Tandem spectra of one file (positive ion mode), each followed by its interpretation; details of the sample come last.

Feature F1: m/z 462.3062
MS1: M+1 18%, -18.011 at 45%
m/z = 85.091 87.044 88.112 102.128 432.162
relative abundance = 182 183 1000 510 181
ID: By mass alone: 102.128 C6H16N+, 88.112 C5H14N+. Formula candidates: C23H44NO8+ (57% of fragment height). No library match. Observed at 19.3 min. Energy setting: 30.

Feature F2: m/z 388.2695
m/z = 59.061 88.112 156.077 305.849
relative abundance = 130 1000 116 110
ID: Ion formula probably C20H38NO6+. This scan alone may not settle the call. (p = 0.82) The spectrum may be mixed. Observed at 19.3 min. Energy setting: 30.
Assigned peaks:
m/z 88.112 C5H14N+
Candidates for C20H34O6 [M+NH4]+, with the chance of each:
TXB2, CCCCCC(O)C=CC1OC(O)CC(O)C1CC=CCCCC(=O)O: 10%
other: 90%

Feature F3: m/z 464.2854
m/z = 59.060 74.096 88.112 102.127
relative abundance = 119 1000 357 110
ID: Ion formula probably C22H42NO9+. This ion alone may not settle the call. (p = 0.53) The spectrum may be mixed. Observed at 19.3 min. Energy setting: 30.
Assigned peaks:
m/z 74.096 C4H12N+
m/z 88.112 C5H14N+
m/z 102.127 C6H16N+

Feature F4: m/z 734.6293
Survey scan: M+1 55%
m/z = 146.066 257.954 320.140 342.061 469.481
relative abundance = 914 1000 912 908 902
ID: Ion formula probably C45H84NO6+. This scan alone may not settle the call. Observed at 19.3 min. Energy setting: 30.

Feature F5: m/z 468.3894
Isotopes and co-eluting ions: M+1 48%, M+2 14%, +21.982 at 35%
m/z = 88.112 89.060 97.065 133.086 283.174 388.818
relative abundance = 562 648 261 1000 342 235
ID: Ion formula probably C24H54NO7+. Class: Organooxygen compounds. (p = 0.77). Observed at 19.3 min. Energy setting: 30.
Assigned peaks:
m/z 97.065 C6H9O+
m/z 283.174 C12H27O7+

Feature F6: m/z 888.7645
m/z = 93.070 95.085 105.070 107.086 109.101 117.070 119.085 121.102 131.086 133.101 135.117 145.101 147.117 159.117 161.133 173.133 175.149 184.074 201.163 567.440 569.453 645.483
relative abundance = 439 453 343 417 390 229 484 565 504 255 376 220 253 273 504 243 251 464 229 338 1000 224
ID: By mass alone: 161.133 C12H17+, 145.101 C11H13+, 135.117 C10H15+, 133.101 C10H13+, 119.085 C9H11+, 117.070 C9H9+, 109.101 C8H13+, 107.086 C8H11+, 105.070 C8H9+, 95.085 C7H11+, 93.070 C7H9+. Formula: undetermined. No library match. The spectrum may be mixed. Observed at 19.3 min. Energy setting: 30.

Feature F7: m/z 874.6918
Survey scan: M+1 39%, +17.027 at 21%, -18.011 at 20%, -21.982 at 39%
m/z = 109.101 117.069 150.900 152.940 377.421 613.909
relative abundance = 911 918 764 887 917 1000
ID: Ion formula probably C56H92NO6+. Much of the strong signal is not assigned to this ion. Observed at 19.3 min. Energy setting: 30.

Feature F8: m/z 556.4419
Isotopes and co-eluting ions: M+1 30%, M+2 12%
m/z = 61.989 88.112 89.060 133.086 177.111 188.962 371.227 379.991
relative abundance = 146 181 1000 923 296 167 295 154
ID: Likely Octaethylene glycol monododecyl ether, CCCCCCCCCCCCOCCOCCOCCOCCOCCOCCOCCOCCO or a close isomer (C28H58O9, [M+NH4]+). Class: Organooxygen compounds. (p = 0.73). Observed at 19.3 min. Energy setting: 30.
Assigned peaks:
m/z 89.060 C4H9O2+
m/z 133.086 C6H13O3+
m/z 177.111 C8H17O4+
m/z 371.227 C16H35O9+
Candidates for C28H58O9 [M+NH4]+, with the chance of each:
Octaethylene glycol monododecyl ether, CCCCCCCCCCCCOCCOCCOCCOCCOCCOCCOCCOCCO: 73%
other: 27%

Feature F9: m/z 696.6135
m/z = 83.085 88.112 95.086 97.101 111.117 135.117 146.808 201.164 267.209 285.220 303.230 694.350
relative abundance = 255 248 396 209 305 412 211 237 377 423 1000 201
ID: By mass alone: 135.117 C10H15+, 111.117 C8H15+, 97.101 C7H13+, 95.086 C7H11+, 88.112 C5H14N+, 83.085 C6H11+. Formula: undetermined. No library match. Observed at 19.3 min. Energy setting: 30.

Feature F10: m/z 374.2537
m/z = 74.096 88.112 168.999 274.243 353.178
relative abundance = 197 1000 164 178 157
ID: Ion formula probably C19H36NO6+. This scan alone may not settle the call. (p = 0.87) The spectrum may be mixed. Observed at 19.3 min. Energy setting: 30.
Assigned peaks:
m/z 74.096 C4H12N+
m/z 88.112 C5H14N+

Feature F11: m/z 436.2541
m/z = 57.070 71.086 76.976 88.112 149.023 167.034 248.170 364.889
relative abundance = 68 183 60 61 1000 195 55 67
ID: By mass alone: 88.112 C5H14N+, 71.086 C5H11+, 57.070 C4H9+. Formula: undetermined. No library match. The spectrum may be mixed. Observed at 19.3 min. Energy setting: 30.

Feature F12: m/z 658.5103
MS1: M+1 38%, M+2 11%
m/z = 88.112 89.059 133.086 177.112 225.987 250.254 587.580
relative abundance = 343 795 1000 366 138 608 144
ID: The ion is C33H72NO11+. Class: Organooxygen compounds. This scan alone may not settle the call. (p = 0.93). Observed at 19.3 min. Energy setting: 30.
Assigned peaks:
m/z 89.059 C4H9O2+
m/z 133.086 C6H13O3+
m/z 177.112 C8H17O4+

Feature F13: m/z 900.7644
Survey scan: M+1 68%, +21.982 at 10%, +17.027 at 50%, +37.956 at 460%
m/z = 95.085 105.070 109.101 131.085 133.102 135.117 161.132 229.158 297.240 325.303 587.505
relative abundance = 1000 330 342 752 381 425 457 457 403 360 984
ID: Ion formula probably C56H102NO7+. Observed at 19.3 min. Energy setting: 30.
Assigned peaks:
m/z 95.085 C7H11+
m/z 105.070 C8H9+
m/z 109.101 C8H13+
m/z 131.085 C10H11+
m/z 133.102 C10H13+
m/z 135.117 C10H15+
m/z 161.132 C12H17+
m/z 229.158 C16H21O+

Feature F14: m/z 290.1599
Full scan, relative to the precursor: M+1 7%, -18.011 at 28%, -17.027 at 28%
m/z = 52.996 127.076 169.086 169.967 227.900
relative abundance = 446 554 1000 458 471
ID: Ion formula probably C13H24NO6+. (p = 0.54). Observed at 19.3 min. Energy setting: 30.
Assigned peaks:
m/z 127.076 C7H11O2+
m/z 169.086 C9H13O3+
Candidates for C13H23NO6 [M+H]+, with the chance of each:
diethyl 2-[(2S)-4-methyl-1-nitropentan-2-yl]propanedioate, CCOC(=O)C(C(=O)OCC)C(CC(C)C)C[N+](=O)[O-]: 18%
other: 82%

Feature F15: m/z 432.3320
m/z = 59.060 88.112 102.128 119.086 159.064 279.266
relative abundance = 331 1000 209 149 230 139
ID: Ion formula probably C23H46NO6+. The call may need more than this one scan. (p = 0.65) The spectrum may be mixed. Observed at 19.3 min. Energy setting: 30.
Assigned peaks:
m/z 119.086 C9H11+
m/z 159.064 C7H11O4+

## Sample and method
Organism: Caenorhabditis elegans
Instrument: Thermo Orbitrap ID-X Tribrid
Study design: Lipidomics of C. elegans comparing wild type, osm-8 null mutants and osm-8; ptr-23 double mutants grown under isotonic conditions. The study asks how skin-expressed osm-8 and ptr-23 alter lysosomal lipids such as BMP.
Medium: NGM plates with OP50, 51 mM NaCl
Material: whole worms (day 1 adults)
Method: positive mode lipidomics, C18
Time: day 1 adult
Genotype: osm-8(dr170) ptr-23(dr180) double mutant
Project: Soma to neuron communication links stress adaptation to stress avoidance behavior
